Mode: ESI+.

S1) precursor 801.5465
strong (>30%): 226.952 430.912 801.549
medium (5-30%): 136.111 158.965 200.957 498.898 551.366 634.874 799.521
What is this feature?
Best ion formula, uncertain: C42H82KO11+. This ion alone may not settle the call. Some main peaks are unassigned, so the spectrum may be mixed. tR 12.1 min.

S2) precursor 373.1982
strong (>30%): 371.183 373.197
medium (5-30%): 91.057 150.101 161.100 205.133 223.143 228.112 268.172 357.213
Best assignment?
Best ion formula, uncertain: C20H30NaO5+. This scan alone may not settle the call. tR 2.9 min.

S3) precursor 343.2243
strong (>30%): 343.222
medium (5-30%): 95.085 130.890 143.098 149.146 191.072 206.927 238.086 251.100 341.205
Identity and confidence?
Best ion formula, uncertain: C20H32NaO3+. This ion alone may not settle the call. tR 4.5 min.

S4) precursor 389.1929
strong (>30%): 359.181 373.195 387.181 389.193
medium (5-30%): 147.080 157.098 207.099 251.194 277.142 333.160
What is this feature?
Best ion formula, uncertain: C20H30NaO6+. tR 2.9 min.

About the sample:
Species: Cyanobacteria
Mass spectrometer: maXis
Study design: A library of chromatographic fractions from cyanobacteria collections was profiled by LC-MS/MS for molecular networking and natural product discovery. Runs are plate-well fractions plus DMSO and solvent blanks; no treatment comparison is designed.
Preparation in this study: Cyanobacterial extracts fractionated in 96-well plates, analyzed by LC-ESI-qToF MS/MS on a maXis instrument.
Run details: method: LC-ESI-qToF MS/MS, maXis
Study: Cyanobacteria
